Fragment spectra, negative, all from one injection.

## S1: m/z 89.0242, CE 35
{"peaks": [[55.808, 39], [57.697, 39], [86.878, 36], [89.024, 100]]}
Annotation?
The ion is C3H5O3-. May be an in-source fragment. Some main peaks are unassigned, so the spectrum may be mixed. Retention 15.0 min.

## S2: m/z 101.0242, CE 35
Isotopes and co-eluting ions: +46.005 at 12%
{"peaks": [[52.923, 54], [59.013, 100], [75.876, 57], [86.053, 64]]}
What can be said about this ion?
The ion is C4H5O3-. This scan alone may not settle the call. Some main peaks are unassigned, so the spectrum may be mixed. Retention 15.0 min.

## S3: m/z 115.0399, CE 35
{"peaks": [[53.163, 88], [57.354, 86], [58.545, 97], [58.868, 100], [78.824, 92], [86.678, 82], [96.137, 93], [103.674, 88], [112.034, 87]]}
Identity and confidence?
The ion is C5H7O3-. This scan alone may not settle the call. Some main peaks are unassigned, so the spectrum may be mixed. The spectrum may be mixed. Retention 15.0 min.

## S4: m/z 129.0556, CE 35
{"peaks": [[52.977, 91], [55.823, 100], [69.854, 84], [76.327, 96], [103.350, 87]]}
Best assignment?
The ion is C6H9O3-. This scan alone may not settle the call. Some main peaks are unassigned, so the spectrum may be mixed. Retention 15.0 min.

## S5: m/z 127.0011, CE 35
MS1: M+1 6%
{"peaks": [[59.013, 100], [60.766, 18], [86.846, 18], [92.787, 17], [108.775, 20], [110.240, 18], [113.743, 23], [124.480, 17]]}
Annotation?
The ion is C3H4NaO4-. This ion alone may not settle the call. Some main peaks are unassigned, so the spectrum may be mixed. Retention 15.0 min.

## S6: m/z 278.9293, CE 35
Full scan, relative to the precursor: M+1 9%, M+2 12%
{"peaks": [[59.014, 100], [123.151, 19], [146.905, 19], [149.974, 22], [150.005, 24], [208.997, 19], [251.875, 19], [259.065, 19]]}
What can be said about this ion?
Likely salt cluster ion: C4H6O8ClNaK-. This scan alone may not settle the call. Estimated probability 0.95. Retention 15.0 min.

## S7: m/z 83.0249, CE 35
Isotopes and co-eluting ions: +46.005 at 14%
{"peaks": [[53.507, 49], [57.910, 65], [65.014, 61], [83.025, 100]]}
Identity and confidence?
Tentative composition C3H3N2O-. This scan alone may not settle the call. Retention 15.0 min.

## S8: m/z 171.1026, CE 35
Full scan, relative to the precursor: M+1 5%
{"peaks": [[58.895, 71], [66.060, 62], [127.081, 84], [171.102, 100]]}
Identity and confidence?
The ion is C9H15O3-. This scan alone may not settle the call. Some main peaks are unassigned, so the spectrum may be mixed. Retention 15.0 min.

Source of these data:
Organism: Vibrio cholerae
Mass spectrometer: Thermo Fusion Orbitrap
Method: hilic neg
Material: bacterial cells
Strain: N16961 background
Run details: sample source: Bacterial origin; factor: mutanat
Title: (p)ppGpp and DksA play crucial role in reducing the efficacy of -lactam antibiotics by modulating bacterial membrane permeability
